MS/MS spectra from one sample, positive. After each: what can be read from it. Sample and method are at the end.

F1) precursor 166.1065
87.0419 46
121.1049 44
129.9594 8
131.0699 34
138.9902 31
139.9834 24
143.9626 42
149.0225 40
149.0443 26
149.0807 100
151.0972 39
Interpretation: Precursor loses NH3 to 149.0807, H2O + NH3 to 131.0699. tR 1.6 min.

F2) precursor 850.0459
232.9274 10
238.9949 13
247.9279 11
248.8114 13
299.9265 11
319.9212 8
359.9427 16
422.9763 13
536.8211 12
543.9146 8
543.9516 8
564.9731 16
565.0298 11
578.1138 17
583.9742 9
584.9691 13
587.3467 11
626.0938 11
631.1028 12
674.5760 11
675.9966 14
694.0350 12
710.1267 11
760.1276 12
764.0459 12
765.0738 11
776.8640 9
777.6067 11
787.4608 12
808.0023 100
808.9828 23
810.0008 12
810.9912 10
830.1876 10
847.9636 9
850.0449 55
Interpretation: Precursor loses C3H6 to 808.0023, C3H2O3 to 764.0459. tR 2.0 min.

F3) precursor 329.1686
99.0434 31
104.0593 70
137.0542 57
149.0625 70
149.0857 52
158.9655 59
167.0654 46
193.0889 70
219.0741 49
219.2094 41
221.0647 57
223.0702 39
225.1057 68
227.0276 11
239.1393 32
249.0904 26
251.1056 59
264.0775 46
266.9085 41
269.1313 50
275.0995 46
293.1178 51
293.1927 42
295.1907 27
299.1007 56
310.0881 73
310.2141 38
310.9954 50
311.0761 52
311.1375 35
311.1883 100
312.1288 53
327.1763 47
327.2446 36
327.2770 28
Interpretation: Ion formula C15H25N2O6+; adduct and structure open. A better scan would help confirm this. Some main peaks are unassigned, so the spectrum may be mixed. tR 3.2 min.

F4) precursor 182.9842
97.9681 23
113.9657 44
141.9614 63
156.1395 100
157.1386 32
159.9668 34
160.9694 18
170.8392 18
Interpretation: Reads as inorganic or metal-containing ion. tR 3.4 min.

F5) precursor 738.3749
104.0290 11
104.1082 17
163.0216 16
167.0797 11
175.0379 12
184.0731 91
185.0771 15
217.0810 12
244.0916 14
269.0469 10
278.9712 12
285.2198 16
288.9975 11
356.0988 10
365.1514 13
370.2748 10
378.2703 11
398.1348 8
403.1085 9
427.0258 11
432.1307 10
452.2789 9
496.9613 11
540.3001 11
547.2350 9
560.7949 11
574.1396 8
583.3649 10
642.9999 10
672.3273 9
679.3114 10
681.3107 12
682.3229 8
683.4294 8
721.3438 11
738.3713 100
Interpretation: Precursor loses NH3 to 721.3438. Fragments with one fitting formula: 104.1082 C5H14NO+. Possible markers: 104.1082 (choline). tR 4.1 min.

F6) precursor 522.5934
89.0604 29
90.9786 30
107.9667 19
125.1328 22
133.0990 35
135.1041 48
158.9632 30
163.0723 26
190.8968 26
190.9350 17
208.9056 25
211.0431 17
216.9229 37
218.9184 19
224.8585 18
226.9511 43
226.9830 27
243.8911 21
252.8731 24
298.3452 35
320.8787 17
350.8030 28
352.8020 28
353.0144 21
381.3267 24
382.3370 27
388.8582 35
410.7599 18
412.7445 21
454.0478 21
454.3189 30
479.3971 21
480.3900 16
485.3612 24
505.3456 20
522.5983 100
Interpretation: Fragments with one fitting formula: 125.1328 C9H17+, 89.0604 C4H9O2+. Possible markers: 89.0604 (polyethylene glycol unit). tR 9.2 min.

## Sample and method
Sample origin: Homo sapiens
Acquired on: maXis
Time: week 1.5
Material: skin swab, Armpit
Method: C18 positive ESI, maXis Q-TOF
Clinical group: healthy
Treatment: no beauty products
Title: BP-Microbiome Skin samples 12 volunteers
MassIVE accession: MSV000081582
